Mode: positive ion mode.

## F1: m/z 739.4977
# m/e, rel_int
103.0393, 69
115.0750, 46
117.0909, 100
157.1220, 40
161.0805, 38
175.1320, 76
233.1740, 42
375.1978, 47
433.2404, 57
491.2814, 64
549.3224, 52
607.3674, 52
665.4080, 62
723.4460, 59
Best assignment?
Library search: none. No confident formula. By mass alone: 103.0393 C4H7O3+. tR 517 s.

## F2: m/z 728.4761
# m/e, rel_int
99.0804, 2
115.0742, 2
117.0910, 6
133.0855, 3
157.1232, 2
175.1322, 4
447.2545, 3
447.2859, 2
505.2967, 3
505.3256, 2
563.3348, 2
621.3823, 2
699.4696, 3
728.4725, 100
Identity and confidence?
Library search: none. No confident formula. tR 520 s.

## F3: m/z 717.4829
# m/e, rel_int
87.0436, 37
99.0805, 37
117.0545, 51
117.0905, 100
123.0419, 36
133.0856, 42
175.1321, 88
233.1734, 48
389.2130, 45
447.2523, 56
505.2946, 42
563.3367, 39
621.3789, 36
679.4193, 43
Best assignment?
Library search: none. No confident formula. By mass alone: 117.0545 C5H9O3+, 87.0436 C4H7O2+. tR 520 s.

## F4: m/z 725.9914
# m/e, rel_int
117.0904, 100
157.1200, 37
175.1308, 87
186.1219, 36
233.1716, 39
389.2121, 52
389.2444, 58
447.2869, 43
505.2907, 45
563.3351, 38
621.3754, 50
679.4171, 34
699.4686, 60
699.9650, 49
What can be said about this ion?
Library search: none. No confident formula. tR 522 s.

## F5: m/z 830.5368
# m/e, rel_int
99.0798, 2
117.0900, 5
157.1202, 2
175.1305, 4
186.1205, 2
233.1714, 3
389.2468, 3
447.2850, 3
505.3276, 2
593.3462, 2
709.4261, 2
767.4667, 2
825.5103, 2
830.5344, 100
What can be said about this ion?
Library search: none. No confident formula. tR 534 s.

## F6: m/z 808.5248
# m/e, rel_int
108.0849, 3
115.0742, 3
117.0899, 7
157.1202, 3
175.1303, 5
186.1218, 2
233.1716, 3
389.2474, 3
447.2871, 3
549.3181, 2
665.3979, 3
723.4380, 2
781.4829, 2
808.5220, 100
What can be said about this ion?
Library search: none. No confident formula. tR 535 s.

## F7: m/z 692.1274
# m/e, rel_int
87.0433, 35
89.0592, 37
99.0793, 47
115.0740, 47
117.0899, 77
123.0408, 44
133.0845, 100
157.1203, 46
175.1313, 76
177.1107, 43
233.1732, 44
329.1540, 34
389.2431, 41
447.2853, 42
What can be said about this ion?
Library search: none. No confident formula. By mass alone: 89.0592 C4H9O2+, 87.0433 C4H7O2+. tR 535 s.

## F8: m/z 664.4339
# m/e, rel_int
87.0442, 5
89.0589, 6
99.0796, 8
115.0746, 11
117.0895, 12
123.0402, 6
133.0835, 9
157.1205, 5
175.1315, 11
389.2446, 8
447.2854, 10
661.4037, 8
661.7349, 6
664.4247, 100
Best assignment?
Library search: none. No confident formula. By mass alone: 87.0442 C4H7O2+. tR 538 s.

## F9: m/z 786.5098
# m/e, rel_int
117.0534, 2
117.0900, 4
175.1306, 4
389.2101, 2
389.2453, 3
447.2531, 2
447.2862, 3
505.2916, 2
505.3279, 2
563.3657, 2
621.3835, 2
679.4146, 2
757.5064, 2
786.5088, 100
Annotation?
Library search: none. No confident formula. tR 541 s.

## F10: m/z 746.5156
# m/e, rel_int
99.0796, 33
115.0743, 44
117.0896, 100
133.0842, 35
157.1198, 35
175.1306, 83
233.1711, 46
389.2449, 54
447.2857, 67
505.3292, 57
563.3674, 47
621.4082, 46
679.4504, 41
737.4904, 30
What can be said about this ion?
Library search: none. No confident formula. tR 552 s.

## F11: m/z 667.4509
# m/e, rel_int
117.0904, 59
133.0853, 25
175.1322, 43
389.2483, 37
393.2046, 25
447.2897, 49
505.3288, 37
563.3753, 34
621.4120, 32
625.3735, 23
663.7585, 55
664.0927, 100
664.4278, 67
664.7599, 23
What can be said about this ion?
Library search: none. No confident formula. Losses from the precursor: C2H6O to 621.4120. tR 553 s.

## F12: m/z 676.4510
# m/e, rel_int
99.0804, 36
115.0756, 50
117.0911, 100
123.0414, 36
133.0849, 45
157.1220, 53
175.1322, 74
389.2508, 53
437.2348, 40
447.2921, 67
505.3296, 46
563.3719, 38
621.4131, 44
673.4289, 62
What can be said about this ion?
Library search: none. No confident formula. tR 553 s.

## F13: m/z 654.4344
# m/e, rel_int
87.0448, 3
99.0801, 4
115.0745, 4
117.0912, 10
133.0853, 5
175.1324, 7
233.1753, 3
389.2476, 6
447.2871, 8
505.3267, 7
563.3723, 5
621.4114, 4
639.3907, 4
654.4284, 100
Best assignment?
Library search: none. No confident formula. Losses from the precursor: C3H9NO2 to 563.3723. By mass alone: 87.0448 C4H7O2+. tR 554 s.

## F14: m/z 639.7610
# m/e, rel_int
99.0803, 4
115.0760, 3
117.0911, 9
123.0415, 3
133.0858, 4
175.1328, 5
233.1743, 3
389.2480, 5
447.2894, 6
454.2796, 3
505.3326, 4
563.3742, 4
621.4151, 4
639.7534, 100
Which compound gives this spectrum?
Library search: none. No confident formula. tR 555 s.

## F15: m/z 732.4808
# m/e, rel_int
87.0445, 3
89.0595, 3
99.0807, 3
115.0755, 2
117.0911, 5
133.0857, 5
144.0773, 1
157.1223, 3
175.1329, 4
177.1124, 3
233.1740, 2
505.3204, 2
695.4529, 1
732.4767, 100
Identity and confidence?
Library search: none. No confident formula. By mass alone: 89.0595 C4H9O2+, 87.0445 C4H7O2+. tR 555 s.

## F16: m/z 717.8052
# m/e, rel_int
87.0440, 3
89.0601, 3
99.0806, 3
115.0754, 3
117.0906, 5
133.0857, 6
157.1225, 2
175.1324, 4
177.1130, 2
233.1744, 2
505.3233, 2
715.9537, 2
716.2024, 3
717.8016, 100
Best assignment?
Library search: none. No confident formula. By mass alone: 89.0601 C4H9O2+, 87.0440 C4H7O2+. tR 556 s.

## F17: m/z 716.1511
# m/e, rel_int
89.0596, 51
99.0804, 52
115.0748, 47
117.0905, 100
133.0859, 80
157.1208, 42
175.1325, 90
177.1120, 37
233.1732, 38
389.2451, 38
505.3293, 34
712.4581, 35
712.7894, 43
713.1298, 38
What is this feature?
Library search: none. No confident formula. By mass alone: 89.0596 C4H9O2+. tR 557 s.

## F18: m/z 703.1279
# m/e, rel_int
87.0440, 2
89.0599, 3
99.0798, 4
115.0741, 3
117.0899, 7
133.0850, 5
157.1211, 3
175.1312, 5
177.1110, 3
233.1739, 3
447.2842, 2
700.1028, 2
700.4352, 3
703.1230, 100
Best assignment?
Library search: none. No confident formula. By mass alone: 89.0599 C4H9O2+, 87.0440 C4H7O2+. tR 558 s.

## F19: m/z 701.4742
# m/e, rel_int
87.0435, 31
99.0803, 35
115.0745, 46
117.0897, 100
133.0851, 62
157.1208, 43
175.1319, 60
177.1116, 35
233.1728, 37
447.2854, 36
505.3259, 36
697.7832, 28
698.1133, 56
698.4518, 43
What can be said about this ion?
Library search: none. No confident formula. By mass alone: 87.0435 C4H7O2+. tR 559 s.

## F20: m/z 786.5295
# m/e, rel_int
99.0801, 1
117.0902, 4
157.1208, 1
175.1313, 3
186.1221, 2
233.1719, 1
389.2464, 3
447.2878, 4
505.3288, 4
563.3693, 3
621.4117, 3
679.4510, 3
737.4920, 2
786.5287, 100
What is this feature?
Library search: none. No confident formula. tR 559 s.

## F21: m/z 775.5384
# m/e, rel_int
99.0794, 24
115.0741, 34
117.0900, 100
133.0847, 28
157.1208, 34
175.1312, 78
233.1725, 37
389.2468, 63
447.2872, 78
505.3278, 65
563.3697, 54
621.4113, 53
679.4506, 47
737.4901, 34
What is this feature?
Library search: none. No confident formula. tR 560 s.

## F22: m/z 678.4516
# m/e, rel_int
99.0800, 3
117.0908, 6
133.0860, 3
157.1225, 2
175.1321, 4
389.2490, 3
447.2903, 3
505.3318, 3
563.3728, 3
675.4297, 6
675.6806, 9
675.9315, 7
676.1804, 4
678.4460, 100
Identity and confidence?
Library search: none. No confident formula. tR 574 s.

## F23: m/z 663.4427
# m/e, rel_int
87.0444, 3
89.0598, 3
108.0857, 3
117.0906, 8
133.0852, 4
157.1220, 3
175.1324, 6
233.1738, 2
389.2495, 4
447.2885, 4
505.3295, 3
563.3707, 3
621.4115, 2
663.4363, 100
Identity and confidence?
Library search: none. No confident formula. By mass alone: 89.0598 C4H9O2+, 87.0444 C4H7O2+. tR 575 s.

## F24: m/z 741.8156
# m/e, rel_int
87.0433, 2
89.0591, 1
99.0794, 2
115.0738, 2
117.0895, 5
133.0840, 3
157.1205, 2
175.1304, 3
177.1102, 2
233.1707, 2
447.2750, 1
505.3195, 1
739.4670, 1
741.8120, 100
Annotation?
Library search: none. No confident formula. By mass alone: 89.0591 C4H9O2+, 87.0433 C4H7O2+. tR 578 s.

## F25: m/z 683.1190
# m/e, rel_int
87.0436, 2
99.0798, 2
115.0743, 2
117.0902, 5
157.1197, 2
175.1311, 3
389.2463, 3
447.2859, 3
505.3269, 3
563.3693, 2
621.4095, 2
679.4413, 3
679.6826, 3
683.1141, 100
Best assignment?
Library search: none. No confident formula. By mass alone: 87.0436 C4H7O2+. tR 585 s.

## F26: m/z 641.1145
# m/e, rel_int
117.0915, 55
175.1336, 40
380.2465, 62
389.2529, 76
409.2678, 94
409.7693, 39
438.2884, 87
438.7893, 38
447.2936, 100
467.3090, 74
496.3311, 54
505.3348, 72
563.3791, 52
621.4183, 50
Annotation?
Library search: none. No confident formula. tR 625 s.

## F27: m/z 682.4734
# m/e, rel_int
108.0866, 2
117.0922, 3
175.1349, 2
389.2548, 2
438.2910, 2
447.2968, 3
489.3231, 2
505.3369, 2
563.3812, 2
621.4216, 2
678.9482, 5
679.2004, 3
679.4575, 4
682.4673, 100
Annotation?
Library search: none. No confident formula. By mass alone: 117.0922 C6H13O2+. tR 628 s.

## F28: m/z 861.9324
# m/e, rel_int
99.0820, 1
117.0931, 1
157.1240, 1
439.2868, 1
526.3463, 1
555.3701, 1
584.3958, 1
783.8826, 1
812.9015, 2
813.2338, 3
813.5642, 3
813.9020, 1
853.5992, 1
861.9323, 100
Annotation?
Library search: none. No confident formula. Losses from the precursor: C6H6 to 783.8826. By mass alone: 157.1240 C9H17O2+, 99.0820 C6H11O+. tR 725 s.

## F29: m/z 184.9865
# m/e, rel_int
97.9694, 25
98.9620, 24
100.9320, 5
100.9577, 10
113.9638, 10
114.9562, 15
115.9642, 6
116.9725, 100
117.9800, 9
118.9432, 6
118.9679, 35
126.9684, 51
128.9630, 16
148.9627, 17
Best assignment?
Likely inorganic or metal-containing ion. (p = 0.80). tR 736 s.

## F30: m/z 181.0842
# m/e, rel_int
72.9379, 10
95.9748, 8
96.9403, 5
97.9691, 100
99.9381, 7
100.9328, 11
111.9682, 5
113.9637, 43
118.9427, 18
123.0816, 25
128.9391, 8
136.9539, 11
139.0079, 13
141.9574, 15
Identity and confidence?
Likely inorganic or metal-containing ion. (p = 0.80). tR 744 s.

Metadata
Sample origin: Mus musculus
MS platform: maXis
Preparation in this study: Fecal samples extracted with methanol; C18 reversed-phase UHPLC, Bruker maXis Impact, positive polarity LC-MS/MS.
Material: feces
Method: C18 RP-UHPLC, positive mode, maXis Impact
Extract: methanol
Data set: SEED Mouse Fecal
Keywords: mouse, fecal, SEED
Repository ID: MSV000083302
